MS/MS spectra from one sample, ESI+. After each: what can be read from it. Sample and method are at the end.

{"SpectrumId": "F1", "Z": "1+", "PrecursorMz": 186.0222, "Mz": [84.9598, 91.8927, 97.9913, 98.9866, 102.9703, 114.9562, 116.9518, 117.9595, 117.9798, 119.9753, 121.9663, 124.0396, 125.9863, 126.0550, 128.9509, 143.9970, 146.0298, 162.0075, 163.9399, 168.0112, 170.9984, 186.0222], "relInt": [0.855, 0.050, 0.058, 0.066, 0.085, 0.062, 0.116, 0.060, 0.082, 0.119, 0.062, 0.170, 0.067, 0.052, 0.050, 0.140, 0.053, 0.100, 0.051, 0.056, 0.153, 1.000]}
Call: Small ions: 126.0550 C6H8NO2+, 124.0396 C6H6NO2+. Observed at 194 s.

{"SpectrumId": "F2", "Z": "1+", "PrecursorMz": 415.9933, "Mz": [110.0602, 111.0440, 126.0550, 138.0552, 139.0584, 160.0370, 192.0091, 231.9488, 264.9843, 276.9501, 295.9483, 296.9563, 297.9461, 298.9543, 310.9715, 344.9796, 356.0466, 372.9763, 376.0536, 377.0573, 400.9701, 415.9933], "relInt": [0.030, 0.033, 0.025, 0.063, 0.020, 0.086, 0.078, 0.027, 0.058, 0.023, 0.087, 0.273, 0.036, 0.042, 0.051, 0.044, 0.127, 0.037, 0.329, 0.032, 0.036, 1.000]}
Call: Small ions: 138.0552 C7H8NO2+, 126.0550 C6H8NO2+, 111.0440 C6H7O2+, 110.0602 C6H8NO+. Observed at 196 s.

{"SpectrumId": "F3", "Z": "1+", "PrecursorMz": 347.1699, "Mz": [80.9479, 81.0700, 85.0285, 91.8905, 93.0699, 95.0855, 107.0856, 108.0889, 135.0806, 135.1171, 136.1205, 141.0185, 153.0910, 153.1275, 154.1309, 171.1376, 181.0861, 199.0969, 247.1324, 265.1427, 293.1393, 311.1485], "relInt": [0.047, 0.097, 0.052, 0.074, 0.286, 0.156, 0.464, 0.044, 0.064, 1.000, 0.121, 0.403, 0.035, 0.726, 0.068, 0.052, 0.130, 0.077, 0.036, 0.046, 0.036, 0.047], "assignment": ["", "C6H9+", "C4H5O2+", "", "C7H9+", "C7H11+", "C8H11+", "", "C9H11O+", "C10H15+", "", "C6H5O4+", "", "C10H17O+", "", "C10H19O2+", "C10H13O3+", "C10H15O4+", "", "C15H21O4+", "", "C16H23O6+"]}
Call: C16H27O8+; most likely C16H26O8 as [M+H]+. No structure assigned. Estimated probability 0.84. Observed at 183 s.

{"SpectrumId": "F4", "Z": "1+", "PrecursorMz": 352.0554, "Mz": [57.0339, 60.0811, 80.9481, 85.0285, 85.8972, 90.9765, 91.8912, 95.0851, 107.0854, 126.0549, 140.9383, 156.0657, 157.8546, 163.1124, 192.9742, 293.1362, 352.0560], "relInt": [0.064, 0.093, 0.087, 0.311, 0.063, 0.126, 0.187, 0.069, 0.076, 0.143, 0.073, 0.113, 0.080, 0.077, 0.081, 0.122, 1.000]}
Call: Small ions: 156.0657 C7H10NO3+, 126.0549 C6H8NO2+, 107.0854 C8H11+, 95.0851 C7H11+, 85.0285 C4H5O2+, 60.0811 C3H10N+, 57.0339 C3H5O+. Often a marker: 85.0285 (the acylcarnitine marker); isomers are possible. Observed at 184 s.

{"SpectrumId": "F5", "Z": "1+", "PrecursorMz": 331.1906, "Mz": [60.0812, 69.0702, 81.0700, 85.0285, 86.0318, 91.8918, 95.0854, 97.0647, 107.0856, 119.0858, 123.1170, 135.1169, 144.1020, 147.0806, 153.1275, 154.0861, 159.1167, 171.1381, 200.0918, 255.1587], "relInt": [0.121, 0.034, 0.027, 1.000, 0.027, 0.022, 0.027, 0.036, 0.033, 0.029, 0.021, 0.146, 0.026, 0.031, 0.178, 0.022, 0.027, 0.076, 0.026, 0.067], "assignment": ["", "", "", "C4H5O2+", "", "", "", "", "", "", "", "C10H15+", "", "", "C10H17O+", "", "", "C10H19O2+", "", "C14H23O4+"]}
Call: Best ion formula, uncertain: C20H27O4+. Estimated probability 0.82. Observed at 187 s.

{"SpectrumId": "F6", "Z": "1+", "PrecursorMz": 444.2224, "Mz": [52.9419, 63.9482, 64.8850, 82.9977, 85.0286, 87.0442, 89.0598, 91.8908, 122.0477, 127.0755, 133.0861, 137.0598, 147.8606, 151.0755, 152.0789, 233.1165, 242.9803, 247.1325, 265.1435, 290.1021, 323.0431, 376.0828], "relInt": [0.035, 0.041, 0.038, 0.039, 0.054, 0.055, 0.249, 0.113, 0.042, 0.043, 0.112, 0.071, 0.052, 1.000, 0.076, 0.229, 0.048, 0.317, 0.132, 0.141, 0.054, 0.056], "assignment": ["", "", "", "", "C4H5O2+", "C4H7O2+", "C4H9O2+", "", "", "C7H11O2+", "C6H13O3+", "C8H9O2+", "", "C9H11O2+", "", "C14H17O3+", "", "C15H19O3+", "C15H21O4+", "", "", ""]}
Call: C21H34NO9+; most likely C21H30O9 as [M+NH4]+. No structure assigned. Estimated probability 0.72. Observed at 189 s.

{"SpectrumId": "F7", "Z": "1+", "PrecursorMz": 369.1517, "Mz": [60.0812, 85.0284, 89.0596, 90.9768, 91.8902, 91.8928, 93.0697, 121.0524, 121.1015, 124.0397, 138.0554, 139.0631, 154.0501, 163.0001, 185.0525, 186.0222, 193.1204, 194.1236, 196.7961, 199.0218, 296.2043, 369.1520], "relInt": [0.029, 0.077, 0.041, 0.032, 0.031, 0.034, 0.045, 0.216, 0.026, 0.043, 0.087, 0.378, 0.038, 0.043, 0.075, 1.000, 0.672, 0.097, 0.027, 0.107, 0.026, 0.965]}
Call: The ion is C16H26NaO8+. A better scan would help confirm this. Observed at 183 s.

{"SpectrumId": "F8", "Z": "1+", "PrecursorMz": 392.0484, "Mz": [57.0703, 71.0857, 91.8909, 131.0344, 132.0421, 133.0455, 135.0805, 149.0234, 150.0269, 160.0368, 161.0403, 161.0452, 167.0338, 178.0475, 208.0044, 253.9930, 392.0483], "relInt": [0.053, 0.096, 0.025, 0.031, 0.328, 0.031, 0.021, 0.604, 0.080, 1.000, 0.037, 0.217, 0.050, 0.022, 0.033, 0.027, 0.042], "assignment": ["C4H9+", "C5H11+", "", "", "C6H7NNaO+", "", "", "", "", "C7H7NNaO2+", "", "", "", "", "", "", "precursor"]}
Call: Best ion formula, uncertain: C15H13F2N3NaO4S+. Estimated probability 0.53. Observed at 193 s.
Candidates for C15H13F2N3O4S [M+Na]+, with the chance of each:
- COc1c(CS(=O)c2nc3ccc(OC(F)F)cc3[nH]2)[nH]ccc1=O 40%
- none of these 60%

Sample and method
Source: Homo sapiens
Acquired on: Q Exactive
Study design: The design supports comparisons over treatment time and between disease groups.
Preparation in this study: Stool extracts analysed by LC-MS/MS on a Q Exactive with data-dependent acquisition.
Clinical group: Crohn's disease
Material: feces
Time: week 2
Title: Untargeted Metabolomics Samples UCSD
